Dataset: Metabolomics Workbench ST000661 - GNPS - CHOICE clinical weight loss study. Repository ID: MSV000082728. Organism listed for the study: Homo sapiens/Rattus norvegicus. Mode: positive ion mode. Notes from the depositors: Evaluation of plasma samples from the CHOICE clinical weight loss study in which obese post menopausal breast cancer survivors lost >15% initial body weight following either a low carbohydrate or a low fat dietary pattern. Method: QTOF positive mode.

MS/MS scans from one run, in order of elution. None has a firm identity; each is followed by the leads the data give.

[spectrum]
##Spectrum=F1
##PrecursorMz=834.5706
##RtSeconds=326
277.2177=4
293.2179=4 C12H29N4O4+
467.3723=5
507.3756=4
519.3299=5
554.2527=5
573.4842=4 C32H65N2O6+
591.4912=4
599.5072=5
603.5306=7
604.5377=49
649.5168=100 C38H69N2O6+
783.5855=7
799.5926=11
800.6043=4
816.5565=5
816.6099=10
817.5516=8 C48H73N4O7+
Best ion formula, uncertain: C48H76N5O7+. This ion alone may not settle the call. Confidence 0.50.

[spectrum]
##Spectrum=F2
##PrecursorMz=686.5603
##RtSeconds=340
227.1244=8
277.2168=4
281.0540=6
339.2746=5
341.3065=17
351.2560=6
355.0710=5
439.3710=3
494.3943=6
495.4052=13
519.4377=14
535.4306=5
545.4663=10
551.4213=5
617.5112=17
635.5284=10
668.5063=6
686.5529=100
No confident formula. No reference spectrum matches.

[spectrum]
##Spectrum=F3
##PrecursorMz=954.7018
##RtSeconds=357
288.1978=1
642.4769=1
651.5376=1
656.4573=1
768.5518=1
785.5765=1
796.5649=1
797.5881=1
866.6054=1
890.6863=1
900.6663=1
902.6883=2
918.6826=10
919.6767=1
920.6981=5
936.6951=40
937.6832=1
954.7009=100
Losses from the precursor: H2O to 936.6951, 2 H2O to 918.6826. No confident formula. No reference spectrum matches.

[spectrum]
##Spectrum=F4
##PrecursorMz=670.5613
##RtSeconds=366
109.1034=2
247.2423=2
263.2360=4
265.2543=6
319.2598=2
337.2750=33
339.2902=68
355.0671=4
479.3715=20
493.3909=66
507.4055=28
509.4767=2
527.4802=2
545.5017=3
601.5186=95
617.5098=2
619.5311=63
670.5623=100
Composition C39H76NO7+; not identified further.

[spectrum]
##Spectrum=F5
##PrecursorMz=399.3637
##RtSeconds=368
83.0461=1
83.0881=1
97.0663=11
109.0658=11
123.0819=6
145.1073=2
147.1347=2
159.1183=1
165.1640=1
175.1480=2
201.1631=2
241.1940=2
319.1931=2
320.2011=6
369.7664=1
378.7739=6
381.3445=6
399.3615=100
Best ion formula, uncertain: C28H47O+. A better scan would help confirm this.

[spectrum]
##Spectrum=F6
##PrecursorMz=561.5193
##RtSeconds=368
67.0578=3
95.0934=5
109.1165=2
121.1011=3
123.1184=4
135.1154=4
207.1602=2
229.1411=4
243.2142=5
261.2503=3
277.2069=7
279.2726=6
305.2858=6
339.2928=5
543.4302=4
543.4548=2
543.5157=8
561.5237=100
Fragments with one fitting formula: 121.1011 C9H13+. No confident formula. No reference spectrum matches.

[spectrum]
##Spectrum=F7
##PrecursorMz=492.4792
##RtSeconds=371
224.2368=6 C15H30N+
236.2350=42
252.2683=39 C17H34N+
254.2398=7
264.2679=84 C18H34N+
492.4772=100 C32H62NO2+ precursor
Best ion formula, uncertain: C32H62NO2+. A better scan would help confirm this. Confidence 0.84.

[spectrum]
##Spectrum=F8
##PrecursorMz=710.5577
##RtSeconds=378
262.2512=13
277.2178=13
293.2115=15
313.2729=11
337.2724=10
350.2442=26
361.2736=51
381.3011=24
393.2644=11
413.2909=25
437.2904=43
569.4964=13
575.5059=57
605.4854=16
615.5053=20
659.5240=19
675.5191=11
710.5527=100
Tentative formulas, best first: C41H76NO8+ (89% of fragment height). If right, neutral C41H75NO8, [M+H]+. If C41H76NO8+: fragment formulas: 675.5191 C41H71O7+, 575.5059 C37H67O4+, 569.4964 C38H65O3+, 437.2904 C25H41O6+, 413.2909 C23H41O6+, 393.2644 C23H37O5+, 381.3011 C23H41O4+, 361.2736 C23H37O3+, 313.2729 C19H37O3+, 293.2115 C18H29O3+, 277.2178 C18H29O2+. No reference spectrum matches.
